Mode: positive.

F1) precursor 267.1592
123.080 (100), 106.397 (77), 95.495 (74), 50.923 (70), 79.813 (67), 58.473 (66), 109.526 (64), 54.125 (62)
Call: Ion formula probably C15H23O4+. A better scan would help confirm this. Some main peaks are unassigned, so the spectrum may be mixed. Eluted at 18.4 min. CE 30.

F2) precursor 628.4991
133.086 (100, C6H13O3+), 89.060 (90, C4H9O2+), 88.112 (34), 398.947 (22), 346.185 (22), 496.180 (20), 469.024 (20), 199.076 (19, C13H11O2+), 625.671 (19)
Call: Ion formula probably C32H70NO10+. Eluted at 18.4 min. CE 30.

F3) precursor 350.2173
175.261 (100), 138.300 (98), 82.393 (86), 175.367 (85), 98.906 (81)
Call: Ion formula C16H32NO7+; adduct and structure open. A better scan would help confirm this. Some main peaks are unassigned, so the spectrum may be mixed. Eluted at 18.4 min. CE 30.

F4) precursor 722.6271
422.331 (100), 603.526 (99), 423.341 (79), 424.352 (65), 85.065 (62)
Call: Ion formula probably C44H84NO6+. Eluted at 18.4 min. CE 30.

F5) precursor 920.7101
184.073 (100, C5H15NO4P+), 920.716 (4, C54H99NO8P+ (precursor)), 319.187 (3), 612.577 (3)
Call: Likely formula C54H98NO8P ([M+H]+, ion C54H99NO8P+). Class: Glycerophospholipids. Eluted at 18.4 min. CE 30.

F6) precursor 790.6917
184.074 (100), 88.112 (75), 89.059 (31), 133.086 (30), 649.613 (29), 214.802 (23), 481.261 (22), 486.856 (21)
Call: Small ions: 89.059 C4H9O2+, 88.112 C5H14N+. Formula: undetermined. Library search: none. Eluted at 18.4 min. CE 30.

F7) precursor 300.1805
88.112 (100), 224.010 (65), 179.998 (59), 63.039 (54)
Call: Ion formula probably C15H26NO5+. Some main peaks are unassigned, so the spectrum may be mixed. Eluted at 18.4 min. CE 30.

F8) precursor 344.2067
88.112 (100, C5H14N+), 302.680 (24), 124.544 (22), 183.274 (22), 297.274 (21)
Call: Ion formula probably C17H30NO6+. Another ion of the same compound would help confirm this. The spectrum may be mixed. Eluted at 18.4 min. CE 30.

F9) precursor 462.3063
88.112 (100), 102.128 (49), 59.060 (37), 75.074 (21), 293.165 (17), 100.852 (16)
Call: Small ions: 102.128 C6H16N+, 88.112 C5H14N+, 59.060 C2H7N2+. Formula: undetermined. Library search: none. The spectrum may be mixed. Eluted at 18.4 min. CE 30.

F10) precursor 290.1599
169.086 (100, C9H13O3+ loss of C4H11NO3), 127.076 (38, C7H11O2+ loss of C6H13NO4), 134.967 (27), 108.142 (25), 89.970 (24)
Call: Ion formula probably C13H24NO6+. A better scan would help confirm this. The spectrum may be mixed. Eluted at 18.4 min. CE 30.
Structure candidates for C13H23NO6 [M+H]+, most likely first: 0.13 diethyl 2-[(2S)-4-methyl-1-nitropentan-2-yl]propanedioate, CCOC(=O)C(C(=O)OCC)C(CC(C)C)C[N+](=O)[O-]; 0.87 not listed

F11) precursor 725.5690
113.059 (100, C6H9O2+), 85.066 (18), 173.082 (15), 208.233 (15), 342.900 (14)
Call: Ion formula probably C44H78NaO6+. The spectrum may be mixed. Eluted at 18.4 min. CE 30.

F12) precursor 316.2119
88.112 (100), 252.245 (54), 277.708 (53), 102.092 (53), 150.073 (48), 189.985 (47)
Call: Ion formula probably C16H30NO5+. Some main peaks are unassigned, so the spectrum may be mixed. Eluted at 18.4 min. CE 30.

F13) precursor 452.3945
89.060 (100), 133.086 (92), 239.149 (88, C10H23O6+), 88.112 (56), 59.060 (47), 59.951 (46), 306.845 (39), 236.133 (36)
Call: Ion formula probably C24H54NO6+. Class: Organooxygen compounds. The spectrum may be mixed. Eluted at 18.4 min. CE 30.

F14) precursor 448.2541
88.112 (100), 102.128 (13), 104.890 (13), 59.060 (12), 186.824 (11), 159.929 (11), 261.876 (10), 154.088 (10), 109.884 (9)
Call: Small ions: 102.128 C6H16N+, 88.112 C5H14N+, 59.060 C2H7N2+. Formula: undetermined. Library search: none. The spectrum may be mixed. Eluted at 18.4 min. CE 30.

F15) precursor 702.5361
89.060 (100, C4H9O2+), 133.086 (67, C6H13O3+), 225.183 (19), 177.113 (19), 478.359 (19), 74.897 (17), 101.010 (16)
Call: Ion formula probably C35H76NO12+. A better scan would help confirm this. Eluted at 18.4 min. CE 30.

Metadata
Sample origin: Caenorhabditis elegans
Mass spectrometer: Thermo Orbitrap ID-X Tribrid
Run details: material: whole worms (day 1 adults); medium: NGM plates with OP50, 51 mM NaCl; time: day 1 adult; genotype: osm-8(dr170) ptr-23(dr180) double mutant; method: positive mode lipidomics, C18; sample source: C.Elegans tissue
Project: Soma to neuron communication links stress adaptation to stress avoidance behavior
